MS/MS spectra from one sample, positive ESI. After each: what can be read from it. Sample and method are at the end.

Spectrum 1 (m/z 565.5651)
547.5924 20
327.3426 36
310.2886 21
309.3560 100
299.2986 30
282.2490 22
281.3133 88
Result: Ion formula C36H73N2O2+; adduct and structure open. A better scan would help confirm this. Some main peaks are unassigned, so the spectrum may be mixed. Eluted at 3605 s.

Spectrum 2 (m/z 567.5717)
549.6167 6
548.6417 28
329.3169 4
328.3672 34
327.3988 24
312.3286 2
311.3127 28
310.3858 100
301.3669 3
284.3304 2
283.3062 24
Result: Tentative composition C36H73N2O2+. What was isolated is the M+2 isotope of that ion. Eluted at 3611 s.

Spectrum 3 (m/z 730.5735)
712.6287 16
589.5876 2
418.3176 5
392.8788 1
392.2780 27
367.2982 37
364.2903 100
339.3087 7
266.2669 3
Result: Tentative composition C41H81NO7P+. A better scan would help confirm this. Eluted at 3614 s.

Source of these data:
Organism or sample type: Homo sapiens
Acquired on: LTQ Orbitrap Velos
Time: 3 hours
Material: Calu-3 2B4 cells
Method: lipidomics, positive mode
Treatment: icMERS-CoV infection
Project: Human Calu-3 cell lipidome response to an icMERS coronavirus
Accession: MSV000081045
